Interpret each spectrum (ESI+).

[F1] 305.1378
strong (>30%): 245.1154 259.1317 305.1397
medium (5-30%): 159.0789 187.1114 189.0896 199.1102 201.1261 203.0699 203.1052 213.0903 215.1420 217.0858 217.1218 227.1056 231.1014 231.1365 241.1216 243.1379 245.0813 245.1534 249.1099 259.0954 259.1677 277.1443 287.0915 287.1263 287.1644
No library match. Formula: undetermined. Neutral losses: H2O to 287.1263, CH2O2 to 259.1317, C2H6O to 259.0954, C2H4O2 to 245.1154. It comes off at 958 s.

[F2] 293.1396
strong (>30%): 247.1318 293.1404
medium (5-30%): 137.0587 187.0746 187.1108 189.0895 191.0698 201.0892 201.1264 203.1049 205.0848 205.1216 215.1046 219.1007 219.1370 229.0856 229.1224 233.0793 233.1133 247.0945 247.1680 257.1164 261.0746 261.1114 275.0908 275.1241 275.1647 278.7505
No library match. Formula: undetermined. Neutral losses: CH2O2 + H2O to 229.1224. It comes off at 954 s.

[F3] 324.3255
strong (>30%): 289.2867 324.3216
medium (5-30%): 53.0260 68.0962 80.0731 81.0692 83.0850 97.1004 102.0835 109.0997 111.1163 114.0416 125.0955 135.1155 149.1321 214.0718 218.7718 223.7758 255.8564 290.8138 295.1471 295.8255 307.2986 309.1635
C21H42NO+; most likely C21H41NO as [M+H]+. No structure assigned. Estimated probability 0.72. It comes off at 699 s.
Peak formulas, by exact mass: 81.0692: C6H9+ | 83.0850: C6H11+ | 97.1004: C7H13+ | 109.0997: C8H13+ | 111.1163: C8H15+ | 125.0955: C8H13O+ (loss of C13H29N) | 135.1155: C10H15+ (loss of C11H27NO) | 149.1321: C11H17+ (loss of C10H25NO) | 307.2986: C21H39O+ (loss of NH3) | 324.3216: C21H42NO+ (precursor)

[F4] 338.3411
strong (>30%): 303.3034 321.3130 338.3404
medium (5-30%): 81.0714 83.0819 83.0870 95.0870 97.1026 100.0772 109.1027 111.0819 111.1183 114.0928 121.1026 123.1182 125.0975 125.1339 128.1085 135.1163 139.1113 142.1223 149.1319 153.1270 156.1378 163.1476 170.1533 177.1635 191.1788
C22H44NO+; most likely C22H43NO as [M+H]+. No structure assigned. A better scan would help confirm this. Estimated probability 0.70. It comes off at 711 s.
Peak formulas, by exact mass: 135.1163: C10H15+ | 139.1113: C9H15O+ (loss of C13H29N) | 142.1223: C8H16NO+ (loss of C14H28) | 149.1319: C11H17+ (loss of C11H27NO) | 153.1270: C10H17O+ (loss of C12H27N) | 156.1378: C9H18NO+ (loss of C13H26) | 163.1476: C12H19+ (loss of C10H25NO) | 170.1533: C10H20NO+ (loss of C12H24) | 177.1635: C13H21+ (loss of C9H23NO) | 303.3034: C22H39+ (loss of H2O + NH3) | 321.3130: C22H41O+ (loss of NH3) | 338.3404: C22H44NO+ (precursor)
Chance of each structure for C22H43NO [M+H]+: N-cyclohexylhexadecanamide, CCCCCCCCCCCCCCCC(=O)NC1CCCCC1: 0.10 | none of these: 0.90

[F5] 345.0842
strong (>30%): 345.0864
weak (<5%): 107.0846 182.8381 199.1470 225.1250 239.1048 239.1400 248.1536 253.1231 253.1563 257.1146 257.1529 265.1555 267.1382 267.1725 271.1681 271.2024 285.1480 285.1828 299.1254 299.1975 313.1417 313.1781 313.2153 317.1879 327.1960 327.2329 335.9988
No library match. Formula: undetermined. Fragments with one fitting formula: 107.0846 C8H11+. It comes off at 603 s.

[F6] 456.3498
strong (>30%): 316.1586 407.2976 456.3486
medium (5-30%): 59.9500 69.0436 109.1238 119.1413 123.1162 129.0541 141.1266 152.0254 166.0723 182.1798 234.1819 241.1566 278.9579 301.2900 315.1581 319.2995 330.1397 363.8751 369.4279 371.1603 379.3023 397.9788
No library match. Formula: undetermined. Fragments with one fitting formula: 141.1266 C9H17O+, 129.0541 C6H9O3+, 123.1162 C9H15+. It comes off at 667 s.

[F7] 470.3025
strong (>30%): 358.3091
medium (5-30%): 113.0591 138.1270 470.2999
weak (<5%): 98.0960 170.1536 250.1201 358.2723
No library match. Formula candidates: C25H45NO5P+, score 0.53. If right, neutral C25H44NO5P, [M+H]+. If C25H45NO5P+: assigned ions: 358.3091 C24H40NO+, 250.1201 C10H21NO4P+, 138.1270 C9H16N+, 113.0591 C6H9O2+. It comes off at 656 s.

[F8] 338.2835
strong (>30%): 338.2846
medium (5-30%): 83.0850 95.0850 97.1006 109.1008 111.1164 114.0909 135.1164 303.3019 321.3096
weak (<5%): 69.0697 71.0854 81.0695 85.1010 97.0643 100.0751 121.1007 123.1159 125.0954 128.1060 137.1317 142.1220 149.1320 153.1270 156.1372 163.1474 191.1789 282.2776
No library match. Formula: undetermined. Fragments with one fitting formula: 163.1474 C12H19+, 149.1320 C11H17+, 137.1317 C10H17+, 135.1164 C10H15+, 128.1060 C7H14NO+, 125.0954 C8H13O+, 123.1159 C9H15+, 121.1007 C9H13+, 114.0909 C6H12NO+, 111.1164 C8H15+, 109.1008 C8H13+, 100.0751 C5H10NO+, 97.1006 C7H13+, 97.0643 C6H9O+, 95.0850 C7H11+, 85.1010 C6H13+, 83.0850 C6H11+, 81.0695 C6H9+, 71.0854 C5H11+, 69.0697 C5H9+. It comes off at 679 s.

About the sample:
Source given for the study: environmental samples
MS platform: Q Exactive
Material: deep seawater dissolved organic matter
Setting: Station M, Pacific, deep water (>500 m)
Dataset: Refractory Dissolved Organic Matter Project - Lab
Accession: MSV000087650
